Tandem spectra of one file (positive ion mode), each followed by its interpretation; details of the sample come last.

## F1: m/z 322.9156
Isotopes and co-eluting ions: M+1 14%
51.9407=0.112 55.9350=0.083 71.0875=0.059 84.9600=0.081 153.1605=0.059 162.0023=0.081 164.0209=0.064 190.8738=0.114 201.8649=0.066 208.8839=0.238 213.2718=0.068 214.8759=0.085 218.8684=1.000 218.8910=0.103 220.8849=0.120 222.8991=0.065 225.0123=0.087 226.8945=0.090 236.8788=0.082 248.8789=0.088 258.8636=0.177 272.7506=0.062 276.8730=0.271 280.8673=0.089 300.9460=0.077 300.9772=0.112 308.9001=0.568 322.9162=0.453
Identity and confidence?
Likely inorganic or metal-containing ion. Observed at 3.4 min. Collision energy 40.

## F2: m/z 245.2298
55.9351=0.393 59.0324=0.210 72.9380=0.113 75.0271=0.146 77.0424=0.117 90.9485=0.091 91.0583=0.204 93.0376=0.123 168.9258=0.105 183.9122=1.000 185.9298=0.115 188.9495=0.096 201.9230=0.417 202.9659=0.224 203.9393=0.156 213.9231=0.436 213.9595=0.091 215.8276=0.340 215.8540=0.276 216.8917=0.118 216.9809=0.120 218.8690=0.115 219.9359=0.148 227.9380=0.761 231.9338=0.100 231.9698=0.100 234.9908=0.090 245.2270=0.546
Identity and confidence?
No annotation. The spectrum may be mixed. Observed at 3.4 min. Collision energy 40.

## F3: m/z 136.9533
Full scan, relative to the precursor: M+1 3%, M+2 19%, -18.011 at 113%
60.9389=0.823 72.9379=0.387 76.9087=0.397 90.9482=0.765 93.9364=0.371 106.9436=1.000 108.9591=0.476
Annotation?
Likely inorganic or metal-containing ion. Observed at 3.4 min. Collision energy 40.

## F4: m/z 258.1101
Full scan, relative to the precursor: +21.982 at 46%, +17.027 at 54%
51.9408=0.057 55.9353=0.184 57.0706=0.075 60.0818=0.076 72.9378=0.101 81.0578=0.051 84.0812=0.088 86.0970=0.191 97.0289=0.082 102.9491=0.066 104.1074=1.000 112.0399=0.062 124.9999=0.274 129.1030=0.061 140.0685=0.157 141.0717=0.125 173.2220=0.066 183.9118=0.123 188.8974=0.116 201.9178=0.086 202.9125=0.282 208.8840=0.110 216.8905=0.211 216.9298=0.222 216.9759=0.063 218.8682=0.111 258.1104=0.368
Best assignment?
Ion formula probably C8H21NO6P+. Observed at 3.4 min. Collision energy 40.

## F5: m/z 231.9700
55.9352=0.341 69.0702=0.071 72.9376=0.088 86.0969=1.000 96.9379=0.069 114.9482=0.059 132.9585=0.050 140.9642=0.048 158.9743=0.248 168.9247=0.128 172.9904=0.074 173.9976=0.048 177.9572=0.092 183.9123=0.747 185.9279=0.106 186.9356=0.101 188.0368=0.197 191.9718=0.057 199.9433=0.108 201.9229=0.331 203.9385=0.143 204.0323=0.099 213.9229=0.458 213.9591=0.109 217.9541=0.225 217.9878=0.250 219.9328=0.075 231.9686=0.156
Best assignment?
Likely inorganic or metal-containing ion. The spectrum may be mixed. Observed at 3.4 min. Collision energy 40.

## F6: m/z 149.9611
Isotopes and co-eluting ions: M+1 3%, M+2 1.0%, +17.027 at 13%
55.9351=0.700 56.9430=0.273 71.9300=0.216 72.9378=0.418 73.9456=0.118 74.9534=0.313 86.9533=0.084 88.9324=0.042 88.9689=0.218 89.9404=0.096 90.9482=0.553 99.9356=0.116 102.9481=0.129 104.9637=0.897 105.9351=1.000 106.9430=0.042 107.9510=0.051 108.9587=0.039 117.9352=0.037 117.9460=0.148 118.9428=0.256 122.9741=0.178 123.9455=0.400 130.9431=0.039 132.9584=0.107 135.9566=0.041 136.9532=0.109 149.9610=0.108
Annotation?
Likely inorganic or metal-containing ion. Observed at 3.4 min. Collision energy 40.

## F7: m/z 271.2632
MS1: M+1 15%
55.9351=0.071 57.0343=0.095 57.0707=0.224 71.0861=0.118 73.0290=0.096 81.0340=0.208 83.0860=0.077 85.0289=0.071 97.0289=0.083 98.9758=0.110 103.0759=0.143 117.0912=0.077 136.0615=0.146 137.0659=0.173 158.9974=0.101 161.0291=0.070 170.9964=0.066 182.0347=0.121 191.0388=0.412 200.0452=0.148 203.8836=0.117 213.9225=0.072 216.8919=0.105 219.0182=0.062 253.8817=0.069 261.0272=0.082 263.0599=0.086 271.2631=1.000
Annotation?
Likely formula C17H34O2 ([M+H]+, ion C17H35O2+). Observed at 3.4 min. Collision energy 40.

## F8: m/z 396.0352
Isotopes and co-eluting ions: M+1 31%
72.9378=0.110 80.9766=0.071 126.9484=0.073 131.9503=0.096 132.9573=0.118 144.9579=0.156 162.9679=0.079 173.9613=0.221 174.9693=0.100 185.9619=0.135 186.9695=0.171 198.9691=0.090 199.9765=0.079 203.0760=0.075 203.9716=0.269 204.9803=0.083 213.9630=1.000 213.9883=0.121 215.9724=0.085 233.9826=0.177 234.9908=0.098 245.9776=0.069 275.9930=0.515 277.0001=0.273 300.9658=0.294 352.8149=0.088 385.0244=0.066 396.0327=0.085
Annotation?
Likely inorganic or metal-containing ion. Observed at 3.4 min. Collision energy 40.

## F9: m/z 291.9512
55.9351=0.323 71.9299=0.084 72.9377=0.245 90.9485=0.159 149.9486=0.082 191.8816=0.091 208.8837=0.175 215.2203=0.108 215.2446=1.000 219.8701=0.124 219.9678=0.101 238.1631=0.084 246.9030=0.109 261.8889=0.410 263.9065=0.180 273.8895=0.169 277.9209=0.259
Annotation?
Likely inorganic or metal-containing ion. Observed at 3.4 min. Collision energy 40.

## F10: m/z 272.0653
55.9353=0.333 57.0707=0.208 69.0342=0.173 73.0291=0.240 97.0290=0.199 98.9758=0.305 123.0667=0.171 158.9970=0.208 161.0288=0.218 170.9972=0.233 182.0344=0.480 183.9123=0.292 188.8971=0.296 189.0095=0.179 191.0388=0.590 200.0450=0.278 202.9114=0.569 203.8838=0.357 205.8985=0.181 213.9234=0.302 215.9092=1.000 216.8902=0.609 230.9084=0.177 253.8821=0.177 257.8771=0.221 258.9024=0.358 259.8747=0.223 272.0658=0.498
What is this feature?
By mass alone: 123.0667 C5H7N4+, 97.0290 C5H5O2+, 73.0291 C3H5O2+, 69.0342 C4H5O+, 57.0707 C4H9+. The spectrum may be mixed. Observed at 3.4 min. Collision energy 40.

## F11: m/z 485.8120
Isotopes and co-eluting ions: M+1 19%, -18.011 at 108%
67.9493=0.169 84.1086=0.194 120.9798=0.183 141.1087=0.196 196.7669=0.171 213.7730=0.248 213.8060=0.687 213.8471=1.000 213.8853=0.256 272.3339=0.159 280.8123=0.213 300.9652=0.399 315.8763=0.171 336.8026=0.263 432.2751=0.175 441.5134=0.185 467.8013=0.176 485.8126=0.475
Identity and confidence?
Likely inorganic or metal-containing ion. Observed at 3.4 min. Collision energy 40.

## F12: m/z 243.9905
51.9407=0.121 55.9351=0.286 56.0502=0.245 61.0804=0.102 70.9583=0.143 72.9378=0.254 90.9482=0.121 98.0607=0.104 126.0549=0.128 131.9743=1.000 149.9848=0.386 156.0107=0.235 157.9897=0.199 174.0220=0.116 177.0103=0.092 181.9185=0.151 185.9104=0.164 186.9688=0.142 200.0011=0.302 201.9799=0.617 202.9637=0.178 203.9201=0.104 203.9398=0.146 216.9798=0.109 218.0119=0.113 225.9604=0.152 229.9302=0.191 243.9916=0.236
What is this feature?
Likely inorganic or metal-containing ion. Observed at 3.4 min. Collision energy 40.

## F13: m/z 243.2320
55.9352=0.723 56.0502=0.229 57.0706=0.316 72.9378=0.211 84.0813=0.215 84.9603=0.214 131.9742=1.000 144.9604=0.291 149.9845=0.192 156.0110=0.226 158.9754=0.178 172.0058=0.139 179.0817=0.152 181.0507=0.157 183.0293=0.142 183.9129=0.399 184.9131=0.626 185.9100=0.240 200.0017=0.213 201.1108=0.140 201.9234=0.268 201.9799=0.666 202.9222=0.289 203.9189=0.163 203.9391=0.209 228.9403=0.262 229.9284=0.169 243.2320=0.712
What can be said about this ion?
Likely inorganic or metal-containing ion. This scan alone may not settle the call. The spectrum may be mixed. Observed at 3.4 min. Collision energy 40.

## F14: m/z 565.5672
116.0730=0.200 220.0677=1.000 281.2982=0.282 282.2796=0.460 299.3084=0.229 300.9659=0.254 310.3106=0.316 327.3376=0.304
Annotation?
Likely formula C36H72N2O2 ([M+H]+, ion C36H73N2O2+). Some main peaks are unassigned, so the spectrum may be mixed. Observed at 3.4 min. Collision energy 40.

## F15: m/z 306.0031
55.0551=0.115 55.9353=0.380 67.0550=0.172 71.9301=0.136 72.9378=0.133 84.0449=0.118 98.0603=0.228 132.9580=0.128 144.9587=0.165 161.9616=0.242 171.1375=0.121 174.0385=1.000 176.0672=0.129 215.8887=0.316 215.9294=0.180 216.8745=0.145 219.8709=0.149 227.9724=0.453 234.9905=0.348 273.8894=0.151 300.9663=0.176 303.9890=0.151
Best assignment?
By mass alone: 98.0603 C5H8NO+, 84.0449 C4H6NO+, 67.0550 C5H7+, 55.0551 C4H7+. The spectrum may be mixed. Observed at 3.4 min. Collision energy 40.

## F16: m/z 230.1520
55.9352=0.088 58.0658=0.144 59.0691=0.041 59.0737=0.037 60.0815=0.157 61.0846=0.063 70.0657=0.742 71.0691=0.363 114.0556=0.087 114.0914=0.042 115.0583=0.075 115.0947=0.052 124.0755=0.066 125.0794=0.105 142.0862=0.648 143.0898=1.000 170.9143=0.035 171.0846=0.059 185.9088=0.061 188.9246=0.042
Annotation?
By mass alone: 114.0556 C5H8NO2+, 70.0657 C4H8N+, 60.0815 C3H10N+, 58.0658 C3H8N+. The spectrum may be mixed. Observed at 3.4 min. Collision energy 40.

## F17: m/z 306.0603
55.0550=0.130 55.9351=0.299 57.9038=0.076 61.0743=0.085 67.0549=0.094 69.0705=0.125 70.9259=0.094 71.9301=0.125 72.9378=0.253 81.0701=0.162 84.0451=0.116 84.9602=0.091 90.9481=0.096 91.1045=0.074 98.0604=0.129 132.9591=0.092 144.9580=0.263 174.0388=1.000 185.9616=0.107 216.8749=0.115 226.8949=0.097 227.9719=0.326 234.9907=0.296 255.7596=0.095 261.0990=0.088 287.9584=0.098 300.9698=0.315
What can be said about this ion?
By mass alone: 98.0604 C5H8NO+, 84.0451 C4H6NO+, 81.0701 C6H9+, 69.0705 C5H9+, 67.0549 C5H7+, 55.0550 C4H7+. The spectrum may be mixed. Observed at 3.4 min. Collision energy 40.

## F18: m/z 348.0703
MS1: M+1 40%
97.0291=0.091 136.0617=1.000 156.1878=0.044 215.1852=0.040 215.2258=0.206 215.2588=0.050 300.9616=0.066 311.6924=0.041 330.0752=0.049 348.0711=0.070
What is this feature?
By mass alone: 97.0291 C5H5O2+. Observed at 3.4 min. Collision energy 40.

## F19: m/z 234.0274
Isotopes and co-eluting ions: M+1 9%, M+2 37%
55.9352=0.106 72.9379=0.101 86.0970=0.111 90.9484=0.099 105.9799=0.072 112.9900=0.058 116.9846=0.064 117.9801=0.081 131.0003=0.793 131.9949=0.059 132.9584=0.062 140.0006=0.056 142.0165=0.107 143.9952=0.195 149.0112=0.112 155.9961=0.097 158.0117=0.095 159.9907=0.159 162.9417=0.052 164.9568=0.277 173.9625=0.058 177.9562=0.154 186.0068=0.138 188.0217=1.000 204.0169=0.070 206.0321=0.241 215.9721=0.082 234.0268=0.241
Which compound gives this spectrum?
Precursor loses CO to 206.0321, CH2O2 to 188.0217. Ranked ion formulas (unconfirmed): C6H9N3O5P+ (score 0.40, explains 61%). Observed at 3.4 min. Collision energy 40.

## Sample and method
Organism: Triticum aestivum
Mass spectrometer: Thermo Q Exactive HF-X Orbitrap
Material: grain
Method: positive polarity, C18
Strain: Zhengmai 7698
Extract: 80% methanol
Run details: sample source: wheat grains; cultivar: ZM7698
Dataset: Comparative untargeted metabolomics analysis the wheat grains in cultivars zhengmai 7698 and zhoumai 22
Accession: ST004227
